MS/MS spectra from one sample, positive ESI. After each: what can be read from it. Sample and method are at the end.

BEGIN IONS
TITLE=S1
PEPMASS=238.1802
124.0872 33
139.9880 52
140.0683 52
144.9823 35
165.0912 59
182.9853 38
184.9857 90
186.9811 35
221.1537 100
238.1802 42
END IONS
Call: The ion is C14H24NO2+. Some main peaks are unassigned, so the spectrum may be mixed.

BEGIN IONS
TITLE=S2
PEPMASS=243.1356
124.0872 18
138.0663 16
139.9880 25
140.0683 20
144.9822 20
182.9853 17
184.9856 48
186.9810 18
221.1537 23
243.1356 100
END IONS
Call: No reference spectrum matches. No formula scored well. Low-mass fragments fit 124.0872 C6H10N3+.

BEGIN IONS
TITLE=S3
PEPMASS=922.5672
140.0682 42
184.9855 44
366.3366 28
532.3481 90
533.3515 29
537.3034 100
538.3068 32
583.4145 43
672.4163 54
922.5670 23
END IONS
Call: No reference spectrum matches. No formula scored well.

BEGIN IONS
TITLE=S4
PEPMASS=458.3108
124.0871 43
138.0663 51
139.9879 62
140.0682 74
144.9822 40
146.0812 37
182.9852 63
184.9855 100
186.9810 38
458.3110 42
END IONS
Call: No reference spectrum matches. No formula scored well. Low-mass fragments fit 138.0663 C6H8N3O+, 124.0871 C6H10N3+.

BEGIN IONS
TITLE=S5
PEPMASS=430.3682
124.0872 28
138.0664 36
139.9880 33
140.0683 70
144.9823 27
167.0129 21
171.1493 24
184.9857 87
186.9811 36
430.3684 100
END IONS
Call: The ion is C28H48NO2+. This scan alone may not settle the call. Some main peaks are unassigned, so the spectrum may be mixed.

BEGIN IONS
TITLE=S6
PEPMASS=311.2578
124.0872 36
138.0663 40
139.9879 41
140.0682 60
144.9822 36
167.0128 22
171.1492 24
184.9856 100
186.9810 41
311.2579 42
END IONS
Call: The ion is C19H35O3+. This scan alone may not settle the call. Some main peaks are unassigned, so the spectrum may be mixed.

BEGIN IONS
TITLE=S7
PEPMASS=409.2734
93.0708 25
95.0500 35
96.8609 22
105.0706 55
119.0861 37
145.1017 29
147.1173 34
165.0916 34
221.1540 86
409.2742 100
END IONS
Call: Main product ions: 221.1540 C14H21O2+, 165.0916 C10H13O2+, 147.1173 C11H15+, 119.0861 C9H11+, 105.0706 C8H9+, 95.0500 C6H7O+. Ion C27H37O3+, likely [M+H]+ of C27H36O3; structure open. Confidence 0.80.
Structure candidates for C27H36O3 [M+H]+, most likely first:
- Apo-10'-violaxanthal, CC(C=CC=O)=CC=CC=C(C)C=CC=C(C)C=CC12OC1(C)CC(O)CC2(C)C, p=23%
- CC(C=CC=O)=CC=CC=C(C)C=CC=C(C)C1C=C2C(C)(C)CC(O)CC2(C)O1 (in silico), p=5%
- CC(=O)CCCC(C)(C)C(=O)C=CC(C)=CC=CC(C)=CC=CC=C(C)C=CC=O, p=3%
- other, p=69%

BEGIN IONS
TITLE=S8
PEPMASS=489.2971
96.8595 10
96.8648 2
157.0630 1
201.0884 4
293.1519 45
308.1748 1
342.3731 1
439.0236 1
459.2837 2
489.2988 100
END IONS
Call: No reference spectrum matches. Candidate ion formulas, none certain: C27H41N2O6+ 0.11.

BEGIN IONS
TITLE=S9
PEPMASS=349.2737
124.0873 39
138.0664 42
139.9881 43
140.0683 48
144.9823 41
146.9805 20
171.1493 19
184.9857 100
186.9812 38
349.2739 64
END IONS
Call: The ion is C22H37O3+. This scan alone may not settle the call. Some main peaks are unassigned, so the spectrum may be mixed.

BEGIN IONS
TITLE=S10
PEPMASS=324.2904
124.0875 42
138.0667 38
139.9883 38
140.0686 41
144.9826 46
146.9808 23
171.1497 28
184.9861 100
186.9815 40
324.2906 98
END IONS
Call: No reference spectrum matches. No formula scored well. Low-mass fragments fit 124.0875 C6H10N3+.

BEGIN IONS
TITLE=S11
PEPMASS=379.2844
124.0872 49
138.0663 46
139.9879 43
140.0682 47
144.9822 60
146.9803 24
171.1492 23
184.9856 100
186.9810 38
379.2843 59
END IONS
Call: The ion is C23H39O4+. This scan alone may not settle the call. Some main peaks are unassigned, so the spectrum may be mixed.

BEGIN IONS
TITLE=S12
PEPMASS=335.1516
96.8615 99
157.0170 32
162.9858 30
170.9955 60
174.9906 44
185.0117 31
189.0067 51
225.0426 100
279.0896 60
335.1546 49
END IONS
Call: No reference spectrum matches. No formula scored well. Losses from the precursor: C4H8 to 279.0896.

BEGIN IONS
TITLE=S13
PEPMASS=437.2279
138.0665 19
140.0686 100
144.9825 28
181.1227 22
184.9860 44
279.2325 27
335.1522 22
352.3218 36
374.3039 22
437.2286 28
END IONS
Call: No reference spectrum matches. No formula scored well. Low-mass fragments fit 138.0665 C6H8N3O+.

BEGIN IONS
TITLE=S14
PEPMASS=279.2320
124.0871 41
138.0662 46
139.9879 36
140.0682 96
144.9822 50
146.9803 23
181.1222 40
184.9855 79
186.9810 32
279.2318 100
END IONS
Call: The ion is C18H31O2+. This scan alone may not settle the call. Some main peaks are unassigned, so the spectrum may be mixed.

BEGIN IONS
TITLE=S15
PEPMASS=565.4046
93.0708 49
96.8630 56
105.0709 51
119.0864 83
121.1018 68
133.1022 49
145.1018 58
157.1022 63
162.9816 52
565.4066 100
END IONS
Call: Fragment formulas: 157.1022 C12H13+, 145.1018 C11H13+, 121.1018 C9H13+, 119.0864 C9H11+. Tentatively CC(C#CC1=C(C)CC(O)CC1(C)C)=CC=CC(C)=CC=CC=C(C)C=CC=C(C)C#CC1C(C)=CC(O)CC1(C)C or a related isomer (C40H52O2, [M+H]+). Likely class: Prenol lipids. Confidence 0.50.
Structure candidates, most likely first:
- violaxanthin, CC(C=CC=C(C)C=CC12OC1(C)CC(O)CC2(C)C)=CC=CC=C(C)C=CC=C(C)C=CC12OC1(C)CC(O)CC2(C)C as [M+H-2H2O]+, p=5%
- CC(C#CC1=C(C)CC(O)CC1(C)C)=CC=CC(C)=CC=CC=C(C)C=CC=C(C)C#CC1C(C)=CC(O)CC1(C)C as [M+H]+, p=5%
- other, p=90%

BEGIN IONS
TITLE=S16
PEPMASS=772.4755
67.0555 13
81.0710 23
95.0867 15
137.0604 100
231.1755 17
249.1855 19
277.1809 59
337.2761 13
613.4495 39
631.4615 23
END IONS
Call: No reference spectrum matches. No formula scored well. Losses from the precursor: C2H8NO4P to 631.4615. Low-mass fragments fit 95.0867 C7H11+, 81.0710 C6H9+.

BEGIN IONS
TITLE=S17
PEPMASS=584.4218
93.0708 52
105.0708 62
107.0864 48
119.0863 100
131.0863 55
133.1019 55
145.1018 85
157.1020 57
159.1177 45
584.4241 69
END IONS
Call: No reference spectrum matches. No formula scored well. Low-mass fragments fit 157.1020 C12H13+, 145.1018 C11H13+, 133.1019 C10H13+, 131.0863 C10H11+, 119.0863 C9H11+, 107.0864 C8H11+, 105.0708 C8H9+, 93.0708 C7H9+.

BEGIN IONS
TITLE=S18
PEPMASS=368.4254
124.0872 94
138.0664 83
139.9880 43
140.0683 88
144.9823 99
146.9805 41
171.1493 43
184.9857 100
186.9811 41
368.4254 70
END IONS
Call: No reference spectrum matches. No formula scored well. Low-mass fragments fit 138.0664 C6H8N3O+, 124.0872 C6H10N3+.

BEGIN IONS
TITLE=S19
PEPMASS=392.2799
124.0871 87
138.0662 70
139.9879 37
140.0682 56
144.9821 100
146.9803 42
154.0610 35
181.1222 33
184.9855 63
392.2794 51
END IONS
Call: The ion is C23H38NO4+. This scan alone may not settle the call. Some main peaks are unassigned, so the spectrum may be mixed.

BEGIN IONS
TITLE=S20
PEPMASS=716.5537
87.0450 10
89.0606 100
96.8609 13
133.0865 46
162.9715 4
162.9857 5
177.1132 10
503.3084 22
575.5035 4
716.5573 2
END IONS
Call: Ion C36H78NO12+, likely [M+NH4]+ of C36H74O12; structure open. Likely class: Organooxygen compounds. Confidence 0.75.
Structure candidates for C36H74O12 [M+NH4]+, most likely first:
- CCCCCCCCCCCCCCOCCOCCOCCOCCOCCOCCOCCOCCOCCOCCOCCO, p=46%
- other, p=54%

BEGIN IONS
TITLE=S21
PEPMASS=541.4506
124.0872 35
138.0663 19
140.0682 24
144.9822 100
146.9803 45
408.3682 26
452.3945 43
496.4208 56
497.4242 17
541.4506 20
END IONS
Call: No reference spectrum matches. No formula scored well. Low-mass fragments fit 138.0663 C6H8N3O+, 124.0872 C6H10N3+.

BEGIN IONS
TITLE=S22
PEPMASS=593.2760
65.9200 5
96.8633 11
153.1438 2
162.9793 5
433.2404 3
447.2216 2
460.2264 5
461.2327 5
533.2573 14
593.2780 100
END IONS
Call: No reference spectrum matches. No formula scored well. Losses from the precursor: C2H4O2 to 533.2573, C6H10O4 to 447.2216.

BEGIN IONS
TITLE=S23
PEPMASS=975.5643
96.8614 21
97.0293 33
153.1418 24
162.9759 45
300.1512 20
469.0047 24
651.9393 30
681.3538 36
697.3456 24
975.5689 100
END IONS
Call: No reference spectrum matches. No formula scored well. Low-mass fragments fit 97.0293 C5H5O2+.

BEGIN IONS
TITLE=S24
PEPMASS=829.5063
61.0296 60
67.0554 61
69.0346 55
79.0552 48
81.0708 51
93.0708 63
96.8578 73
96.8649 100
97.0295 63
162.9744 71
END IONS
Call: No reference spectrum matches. No formula scored well. Low-mass fragments fit 97.0295 C5H5O2+, 93.0708 C7H9+, 81.0708 C6H9+, 79.0552 C6H7+, 69.0346 C4H5O+.

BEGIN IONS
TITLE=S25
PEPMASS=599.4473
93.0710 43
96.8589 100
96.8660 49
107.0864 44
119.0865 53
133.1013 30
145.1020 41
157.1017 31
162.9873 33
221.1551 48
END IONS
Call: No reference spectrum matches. No formula scored well. Low-mass fragments fit 157.1017 C12H13+, 145.1020 C11H13+, 133.1013 C10H13+, 119.0865 C9H11+, 107.0864 C8H11+, 93.0710 C7H9+.

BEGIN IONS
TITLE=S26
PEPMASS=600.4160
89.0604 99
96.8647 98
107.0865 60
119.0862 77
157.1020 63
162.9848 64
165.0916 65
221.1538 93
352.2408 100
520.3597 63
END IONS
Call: Best ion formula, uncertain: C40H55O4+. The selected precursor is its M+1 isotope peak. Confidence 0.73.

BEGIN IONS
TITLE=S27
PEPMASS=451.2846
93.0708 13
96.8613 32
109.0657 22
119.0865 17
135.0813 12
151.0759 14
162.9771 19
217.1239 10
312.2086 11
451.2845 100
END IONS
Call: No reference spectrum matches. No formula scored well. Low-mass fragments fit 135.0813 C9H11O+, 119.0865 C9H11+, 109.0657 C7H9O+, 93.0708 C7H9+.

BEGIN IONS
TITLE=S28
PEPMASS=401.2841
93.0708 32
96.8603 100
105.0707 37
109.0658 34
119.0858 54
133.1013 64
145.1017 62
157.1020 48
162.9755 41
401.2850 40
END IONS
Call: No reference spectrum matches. No formula scored well. Low-mass fragments fit 157.1020 C12H13+, 145.1017 C11H13+, 133.1013 C10H13+, 119.0858 C9H11+, 109.0658 C7H9O+, 105.0707 C8H9+, 93.0708 C7H9+.

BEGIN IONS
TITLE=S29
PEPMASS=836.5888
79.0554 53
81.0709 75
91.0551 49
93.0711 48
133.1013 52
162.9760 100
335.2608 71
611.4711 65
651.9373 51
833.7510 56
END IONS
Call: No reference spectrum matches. No formula scored well. Low-mass fragments fit 133.1013 C10H13+, 93.0711 C7H9+, 91.0551 C7H7+, 81.0709 C6H9+, 79.0554 C6H7+.

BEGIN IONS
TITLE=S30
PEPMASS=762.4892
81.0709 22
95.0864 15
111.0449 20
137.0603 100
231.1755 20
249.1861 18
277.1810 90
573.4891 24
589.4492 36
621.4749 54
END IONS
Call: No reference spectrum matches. No formula scored well. Losses from the precursor: C2H8NO4P to 621.4749. Low-mass fragments fit 111.0449 C6H7O2+, 95.0864 C7H11+, 81.0709 C6H9+.

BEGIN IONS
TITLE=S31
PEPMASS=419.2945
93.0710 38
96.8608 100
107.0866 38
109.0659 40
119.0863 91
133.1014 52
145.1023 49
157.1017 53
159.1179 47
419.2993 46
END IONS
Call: Best ion formula, uncertain: C29H39O2+. Confidence 0.64.

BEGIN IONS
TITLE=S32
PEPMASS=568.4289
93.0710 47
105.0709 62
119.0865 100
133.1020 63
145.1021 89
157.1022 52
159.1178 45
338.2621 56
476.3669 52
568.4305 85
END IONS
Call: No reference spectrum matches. No formula scored well. Low-mass fragments fit 159.1178 C12H15+, 157.1022 C12H13+, 145.1021 C11H13+, 133.1020 C10H13+, 119.0865 C9H11+, 105.0709 C8H9+, 93.0710 C7H9+.

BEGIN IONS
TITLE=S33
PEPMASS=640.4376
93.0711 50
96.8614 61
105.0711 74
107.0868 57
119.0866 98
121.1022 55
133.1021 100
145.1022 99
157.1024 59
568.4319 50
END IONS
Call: Best ion formula, uncertain: C42H58NO4+. Confidence 0.72.

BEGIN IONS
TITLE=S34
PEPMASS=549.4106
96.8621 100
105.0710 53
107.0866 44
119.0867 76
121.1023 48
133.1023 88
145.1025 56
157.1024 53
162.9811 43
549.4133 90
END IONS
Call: Best ion formula, uncertain: C40H53O+. Confidence 0.66.
